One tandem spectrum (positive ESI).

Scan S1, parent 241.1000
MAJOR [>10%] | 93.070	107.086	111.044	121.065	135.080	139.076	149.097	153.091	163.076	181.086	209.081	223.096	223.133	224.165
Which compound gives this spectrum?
Low-mass fragments fit 153.091 C9H13O2+, 149.097 C10H13O+, 139.076 C8H11O2+, 135.080 C9H11O+, 121.065 C8H9O+, 111.044 C6H7O2+, 107.086 C8H11+, 93.070 C7H9+. Retention 5.0 min.

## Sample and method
Source given for the study: environmental samples
Mass spectrometer: Q Exactive
Preparation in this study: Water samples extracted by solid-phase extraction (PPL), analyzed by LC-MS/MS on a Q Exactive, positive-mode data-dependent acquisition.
Run details: material: reef seawater dissolved organic matter (PPL extract); setting: coral reef, Moorea; extract: solid-phase extraction (PPL)
Title: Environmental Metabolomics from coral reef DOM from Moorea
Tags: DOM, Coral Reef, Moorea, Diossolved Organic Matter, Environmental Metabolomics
